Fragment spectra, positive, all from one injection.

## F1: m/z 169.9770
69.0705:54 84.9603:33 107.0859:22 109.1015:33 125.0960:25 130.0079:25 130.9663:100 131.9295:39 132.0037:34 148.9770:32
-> Likely iron adduct ion: FeC4H6N2O2+. This scan alone may not settle the call. tR 0.1 min.

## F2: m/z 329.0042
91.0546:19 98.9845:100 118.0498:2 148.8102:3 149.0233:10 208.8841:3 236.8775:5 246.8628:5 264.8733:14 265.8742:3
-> Likely inorganic or metal-containing ion. This scan alone may not settle the call. tR 0.1 min.

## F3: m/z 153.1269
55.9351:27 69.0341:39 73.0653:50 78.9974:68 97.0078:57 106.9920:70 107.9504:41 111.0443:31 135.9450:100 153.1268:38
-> Ion C10H17O+, likely [M+H]+ of C10H16O; structure open. Some main peaks are unassigned, so the spectrum may be mixed. tR 0.1 min.

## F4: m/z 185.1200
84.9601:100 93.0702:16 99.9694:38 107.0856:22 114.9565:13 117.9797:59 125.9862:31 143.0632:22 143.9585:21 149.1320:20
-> Formula: undetermined. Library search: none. tR 0.2 min.

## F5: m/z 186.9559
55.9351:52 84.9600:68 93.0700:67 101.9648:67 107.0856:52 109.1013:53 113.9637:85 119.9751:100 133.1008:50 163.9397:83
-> Likely inorganic or metal-containing ion. tR 0.2 min.

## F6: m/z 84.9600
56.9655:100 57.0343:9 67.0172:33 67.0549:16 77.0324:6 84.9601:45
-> Precursor loses CO to 56.9655. Formula: undetermined. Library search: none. tR 0.2 min.

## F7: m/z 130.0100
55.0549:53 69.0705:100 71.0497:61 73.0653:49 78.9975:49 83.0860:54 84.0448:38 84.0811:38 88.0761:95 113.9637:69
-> Formula: undetermined. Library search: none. tR 0.2 min.

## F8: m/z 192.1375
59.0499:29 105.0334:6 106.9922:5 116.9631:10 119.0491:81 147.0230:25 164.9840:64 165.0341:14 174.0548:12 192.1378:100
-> Composition C12H18NO+; not identified further. tR 0.2 min.

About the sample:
Listed for the study as a whole: Bacteria, Fungi
Mass spectrometer: Q Exactive Plus
Setting: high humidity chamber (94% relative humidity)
Material: building material coupon swab
Data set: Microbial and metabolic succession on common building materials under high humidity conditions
